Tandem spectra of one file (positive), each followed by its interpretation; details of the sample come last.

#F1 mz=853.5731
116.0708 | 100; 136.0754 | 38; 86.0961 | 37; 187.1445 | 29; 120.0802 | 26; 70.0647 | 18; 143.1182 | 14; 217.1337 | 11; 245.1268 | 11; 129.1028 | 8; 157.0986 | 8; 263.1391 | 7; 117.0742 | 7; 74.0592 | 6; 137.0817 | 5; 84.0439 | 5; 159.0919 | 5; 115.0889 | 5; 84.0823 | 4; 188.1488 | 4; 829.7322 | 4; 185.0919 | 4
Small ions: 143.1182 C7H15N2O+, 136.0754 C8H10NO+, 129.1028 C6H13N2O+, 116.0708 C5H10NO2+, 86.0961 C5H12N+, 84.0439 C4H6NO+, 70.0647 C4H8N+. Observed at 286 s.

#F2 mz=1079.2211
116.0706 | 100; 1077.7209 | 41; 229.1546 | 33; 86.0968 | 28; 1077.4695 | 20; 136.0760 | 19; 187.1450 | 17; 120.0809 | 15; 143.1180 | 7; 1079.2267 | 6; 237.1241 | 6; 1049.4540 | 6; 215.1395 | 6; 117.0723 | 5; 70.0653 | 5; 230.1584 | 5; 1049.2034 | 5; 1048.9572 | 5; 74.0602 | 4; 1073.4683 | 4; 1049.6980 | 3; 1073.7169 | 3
Small ions: 143.1180 C7H15N2O+, 136.0760 C8H10NO+, 120.0809 C8H10N+, 116.0706 C5H10NO2+, 86.0968 C5H12N+. Observed at 305 s.

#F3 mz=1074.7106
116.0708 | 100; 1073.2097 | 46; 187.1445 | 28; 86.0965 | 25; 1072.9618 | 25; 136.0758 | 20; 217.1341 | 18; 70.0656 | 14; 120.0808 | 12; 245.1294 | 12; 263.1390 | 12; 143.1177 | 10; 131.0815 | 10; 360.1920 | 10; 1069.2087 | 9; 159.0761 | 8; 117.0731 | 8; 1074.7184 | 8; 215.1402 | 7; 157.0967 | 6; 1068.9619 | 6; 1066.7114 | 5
Small ions: 159.0761 C6H11N2O3+, 143.1177 C7H15N2O+, 136.0758 C8H10NO+, 131.0815 C5H11N2O2+, 120.0808 C8H10N+, 116.0708 C5H10NO2+, 86.0965 C5H12N+, 70.0656 C4H8N+. Observed at 285 s.

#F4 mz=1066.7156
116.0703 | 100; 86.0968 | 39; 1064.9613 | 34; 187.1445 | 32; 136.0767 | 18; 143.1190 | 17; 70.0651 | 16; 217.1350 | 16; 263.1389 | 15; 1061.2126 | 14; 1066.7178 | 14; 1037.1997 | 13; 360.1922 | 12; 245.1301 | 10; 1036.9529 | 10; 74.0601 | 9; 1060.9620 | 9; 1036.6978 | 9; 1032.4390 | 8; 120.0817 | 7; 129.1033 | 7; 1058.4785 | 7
Small ions: 116.0703 C5H10NO2+, 86.0968 C5H12N+, 74.0601 C3H8NO+, 70.0651 C4H8N+. Observed at 284 s.

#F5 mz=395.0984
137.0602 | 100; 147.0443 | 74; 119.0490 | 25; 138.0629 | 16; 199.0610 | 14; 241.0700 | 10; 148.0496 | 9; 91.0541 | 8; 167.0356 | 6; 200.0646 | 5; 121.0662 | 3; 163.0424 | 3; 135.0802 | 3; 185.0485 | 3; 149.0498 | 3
Small ions: 137.0602 C8H9O2+, 91.0541 C7H7+. Observed at 274 s.

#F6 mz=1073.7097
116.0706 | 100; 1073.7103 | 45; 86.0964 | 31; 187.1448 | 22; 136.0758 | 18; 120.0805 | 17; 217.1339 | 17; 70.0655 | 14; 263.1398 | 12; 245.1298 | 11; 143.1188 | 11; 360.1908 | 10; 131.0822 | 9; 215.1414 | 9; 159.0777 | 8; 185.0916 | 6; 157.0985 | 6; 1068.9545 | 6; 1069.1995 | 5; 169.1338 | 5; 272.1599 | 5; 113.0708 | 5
Small ions: 169.1338 C9H17N2O+, 136.0758 C8H10NO+, 120.0805 C8H10N+, 116.0706 C5H10NO2+, 86.0964 C5H12N+, 70.0655 C4H8N+. Observed at 287 s.

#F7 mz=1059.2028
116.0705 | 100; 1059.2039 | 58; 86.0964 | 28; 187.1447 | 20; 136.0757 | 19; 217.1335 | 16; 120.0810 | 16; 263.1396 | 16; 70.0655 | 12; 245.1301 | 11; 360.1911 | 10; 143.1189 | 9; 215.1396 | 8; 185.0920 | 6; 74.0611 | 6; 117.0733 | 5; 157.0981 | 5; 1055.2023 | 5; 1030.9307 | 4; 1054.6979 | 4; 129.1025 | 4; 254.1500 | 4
Small ions: 136.0757 C8H10NO+, 120.0810 C8H10N+, 116.0705 C5H10NO2+, 86.0964 C5H12N+, 70.0655 C4H8N+. Observed at 291 s.

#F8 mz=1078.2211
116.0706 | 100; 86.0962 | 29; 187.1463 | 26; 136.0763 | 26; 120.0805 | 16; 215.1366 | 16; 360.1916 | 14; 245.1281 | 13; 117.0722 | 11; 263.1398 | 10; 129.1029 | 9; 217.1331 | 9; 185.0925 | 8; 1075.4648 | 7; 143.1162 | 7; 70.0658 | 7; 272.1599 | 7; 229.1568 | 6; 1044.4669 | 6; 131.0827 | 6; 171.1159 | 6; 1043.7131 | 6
Small ions: 136.0763 C8H10NO+, 120.0805 C8H10N+, 116.0706 C5H10NO2+, 86.0962 C5H12N+. Observed at 278 s.

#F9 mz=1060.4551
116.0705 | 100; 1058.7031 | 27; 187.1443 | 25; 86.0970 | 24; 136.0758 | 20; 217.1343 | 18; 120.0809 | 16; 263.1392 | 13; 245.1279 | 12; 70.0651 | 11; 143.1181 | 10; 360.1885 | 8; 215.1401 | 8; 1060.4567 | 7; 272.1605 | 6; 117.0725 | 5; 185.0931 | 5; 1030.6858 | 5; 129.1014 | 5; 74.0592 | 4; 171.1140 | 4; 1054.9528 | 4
Small ions: 143.1181 C7H15N2O+, 136.0758 C8H10NO+, 120.0809 C8H10N+, 116.0705 C5H10NO2+, 86.0970 C5H12N+, 70.0651 C4H8N+. Observed at 292 s.

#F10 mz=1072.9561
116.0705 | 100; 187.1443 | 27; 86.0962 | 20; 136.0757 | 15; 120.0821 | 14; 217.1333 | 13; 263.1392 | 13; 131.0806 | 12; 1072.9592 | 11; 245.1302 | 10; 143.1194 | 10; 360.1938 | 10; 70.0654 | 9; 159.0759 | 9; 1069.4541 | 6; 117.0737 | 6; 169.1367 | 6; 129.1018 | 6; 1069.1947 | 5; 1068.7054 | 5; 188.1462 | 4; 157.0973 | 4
Small ions: 136.0757 C8H10NO+, 116.0705 C5H10NO2+, 86.0962 C5H12N+, 70.0654 C4H8N+. Observed at 287 s.

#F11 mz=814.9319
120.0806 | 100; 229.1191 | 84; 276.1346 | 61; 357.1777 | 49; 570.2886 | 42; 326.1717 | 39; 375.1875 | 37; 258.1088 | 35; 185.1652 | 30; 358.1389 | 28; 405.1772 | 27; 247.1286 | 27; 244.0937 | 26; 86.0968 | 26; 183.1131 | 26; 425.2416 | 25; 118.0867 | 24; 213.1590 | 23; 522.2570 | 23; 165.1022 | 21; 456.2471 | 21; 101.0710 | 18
Small ions: 165.1022 C9H13N2O+, 120.0806 C8H10N+, 118.0867 C5H12NO2+, 101.0710 C4H9N2O+, 86.0968 C5H12N+. Observed at 303 s.

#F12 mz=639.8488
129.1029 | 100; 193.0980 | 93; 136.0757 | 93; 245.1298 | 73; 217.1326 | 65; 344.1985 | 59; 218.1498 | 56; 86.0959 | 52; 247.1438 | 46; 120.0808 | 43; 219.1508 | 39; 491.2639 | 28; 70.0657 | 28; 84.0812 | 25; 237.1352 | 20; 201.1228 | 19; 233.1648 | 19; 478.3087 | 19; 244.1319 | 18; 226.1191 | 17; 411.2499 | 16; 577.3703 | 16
Small ions: 136.0757 C8H10NO+, 129.1029 C6H13N2O+, 120.0808 C8H10N+, 84.0812 C5H10N+, 70.0657 C4H8N+. Observed at 272 s.

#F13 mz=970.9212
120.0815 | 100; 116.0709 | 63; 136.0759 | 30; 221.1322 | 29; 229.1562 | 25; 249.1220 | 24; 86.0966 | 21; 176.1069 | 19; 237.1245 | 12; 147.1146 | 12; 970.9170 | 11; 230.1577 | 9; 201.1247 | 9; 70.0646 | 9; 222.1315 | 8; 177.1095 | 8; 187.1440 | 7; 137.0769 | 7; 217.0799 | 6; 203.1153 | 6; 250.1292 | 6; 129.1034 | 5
Small ions: 136.0759 C8H10NO+, 116.0709 C5H10NO2+, 86.0966 C5H12N+. Observed at 313 s.

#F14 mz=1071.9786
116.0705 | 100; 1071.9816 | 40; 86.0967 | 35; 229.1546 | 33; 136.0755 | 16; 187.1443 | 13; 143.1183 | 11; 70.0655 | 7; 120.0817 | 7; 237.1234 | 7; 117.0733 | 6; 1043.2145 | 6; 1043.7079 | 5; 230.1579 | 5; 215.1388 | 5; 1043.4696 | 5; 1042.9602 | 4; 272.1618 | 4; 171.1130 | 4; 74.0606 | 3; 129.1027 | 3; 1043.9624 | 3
Small ions: 143.1183 C7H15N2O+, 136.0755 C8H10NO+, 116.0705 C5H10NO2+, 86.0967 C5H12N+, 70.0655 C4H8N+. Observed at 300 s.

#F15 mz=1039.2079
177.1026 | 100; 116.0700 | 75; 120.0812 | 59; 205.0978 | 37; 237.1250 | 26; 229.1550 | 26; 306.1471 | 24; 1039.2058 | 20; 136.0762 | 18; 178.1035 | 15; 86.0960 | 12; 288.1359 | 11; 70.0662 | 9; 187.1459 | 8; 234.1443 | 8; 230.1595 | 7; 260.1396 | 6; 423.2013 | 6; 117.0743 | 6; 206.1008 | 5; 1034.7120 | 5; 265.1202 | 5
Small ions: 136.0762 C8H10NO+, 120.0812 C8H10N+, 86.0960 C5H12N+. Observed at 305 s.

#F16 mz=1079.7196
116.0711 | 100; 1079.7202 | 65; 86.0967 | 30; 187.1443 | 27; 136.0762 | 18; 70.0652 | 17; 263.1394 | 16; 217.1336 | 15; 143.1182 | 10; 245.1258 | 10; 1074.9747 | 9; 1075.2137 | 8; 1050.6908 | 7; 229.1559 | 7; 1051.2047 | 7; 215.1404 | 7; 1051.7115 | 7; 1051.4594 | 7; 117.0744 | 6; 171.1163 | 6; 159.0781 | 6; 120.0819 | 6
Small ions: 143.1182 C7H15N2O+, 136.0762 C8H10NO+, 116.0711 C5H10NO2+, 86.0967 C5H12N+, 70.0652 C4H8N+. Observed at 277 s.

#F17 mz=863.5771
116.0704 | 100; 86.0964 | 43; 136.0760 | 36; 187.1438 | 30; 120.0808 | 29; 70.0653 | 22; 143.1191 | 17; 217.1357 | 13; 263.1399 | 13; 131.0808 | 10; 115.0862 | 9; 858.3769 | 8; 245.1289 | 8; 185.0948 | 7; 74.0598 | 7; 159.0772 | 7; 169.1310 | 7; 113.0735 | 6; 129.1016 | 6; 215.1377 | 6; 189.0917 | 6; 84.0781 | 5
Small ions: 136.0760 C8H10NO+, 120.0808 C8H10N+, 116.0704 C5H10NO2+, 115.0862 C5H11N2O+, 86.0964 C5H12N+, 74.0598 C3H8NO+, 70.0653 C4H8N+. Observed at 279 s.

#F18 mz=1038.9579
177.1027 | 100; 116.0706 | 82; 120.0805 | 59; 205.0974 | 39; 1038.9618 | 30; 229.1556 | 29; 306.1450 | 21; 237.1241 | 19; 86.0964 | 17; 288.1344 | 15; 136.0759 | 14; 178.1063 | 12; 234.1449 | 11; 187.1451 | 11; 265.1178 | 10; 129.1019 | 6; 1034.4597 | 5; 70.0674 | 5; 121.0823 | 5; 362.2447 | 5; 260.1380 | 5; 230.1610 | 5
Small ions: 136.0759 C8H10NO+, 129.1019 C6H13N2O+, 120.0805 C8H10N+, 116.0706 C5H10NO2+, 86.0964 C5H12N+. Observed at 303 s.

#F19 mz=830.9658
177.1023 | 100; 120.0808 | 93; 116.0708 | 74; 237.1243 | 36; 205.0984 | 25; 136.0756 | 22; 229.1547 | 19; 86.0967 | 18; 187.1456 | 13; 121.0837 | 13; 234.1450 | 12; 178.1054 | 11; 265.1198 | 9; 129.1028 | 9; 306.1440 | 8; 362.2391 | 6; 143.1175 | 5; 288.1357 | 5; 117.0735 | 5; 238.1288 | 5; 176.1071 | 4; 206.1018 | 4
Small ions: 143.1175 C7H15N2O+, 136.0756 C8H10NO+, 129.1028 C6H13N2O+, 120.0808 C8H10N+, 116.0708 C5H10NO2+, 86.0967 C5H12N+. Observed at 304 s.

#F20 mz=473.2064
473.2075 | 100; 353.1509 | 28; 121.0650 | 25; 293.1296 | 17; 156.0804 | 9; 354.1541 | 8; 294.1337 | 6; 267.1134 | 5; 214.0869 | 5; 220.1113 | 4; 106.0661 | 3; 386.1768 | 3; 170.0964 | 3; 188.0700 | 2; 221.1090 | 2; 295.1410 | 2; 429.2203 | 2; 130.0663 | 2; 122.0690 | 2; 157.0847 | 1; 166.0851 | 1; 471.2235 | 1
Small ions: 170.0964 C12H12N+, 156.0804 C11H10N+, 121.0650 C8H9O+. Observed at 270 s.

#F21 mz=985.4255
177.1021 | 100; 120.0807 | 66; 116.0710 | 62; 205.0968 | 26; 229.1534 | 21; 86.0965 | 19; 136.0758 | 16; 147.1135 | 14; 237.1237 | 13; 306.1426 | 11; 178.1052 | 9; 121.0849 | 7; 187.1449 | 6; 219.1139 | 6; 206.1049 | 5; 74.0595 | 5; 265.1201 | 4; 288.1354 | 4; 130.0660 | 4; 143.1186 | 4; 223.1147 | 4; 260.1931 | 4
Small ions: 136.0758 C8H10NO+, 120.0807 C8H10N+, 116.0710 C5H10NO2+, 86.0965 C5H12N+. Observed at 313 s.

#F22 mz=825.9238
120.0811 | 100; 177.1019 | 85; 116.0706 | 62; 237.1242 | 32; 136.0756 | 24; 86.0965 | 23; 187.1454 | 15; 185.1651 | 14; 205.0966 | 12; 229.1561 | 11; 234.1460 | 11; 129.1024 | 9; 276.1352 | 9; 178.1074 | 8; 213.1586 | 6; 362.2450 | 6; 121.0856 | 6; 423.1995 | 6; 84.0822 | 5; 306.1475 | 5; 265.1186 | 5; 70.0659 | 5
Small ions: 136.0756 C8H10NO+, 129.1024 C6H13N2O+, 120.0811 C8H10N+, 116.0706 C5H10NO2+, 86.0965 C5H12N+. Observed at 304 s.

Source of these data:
Source given for the study: food metagenome
Instrument: maXis
Preparation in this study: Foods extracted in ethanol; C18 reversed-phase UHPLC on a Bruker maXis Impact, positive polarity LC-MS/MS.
Study design: Untargeted LC-MS/MS metabolomics of simple and complex foods extracted in ethanol, part of a global food survey (plate 1). Samples were run at different dilutions alongside solvent blanks and standard mixes.
This injection: method: C18 RP-UHPLC, positive mode, maXis Impact; material: food; extract: ethanol; dose: 10x dilution
Dataset: FOOD Project - Plate 1
Tags: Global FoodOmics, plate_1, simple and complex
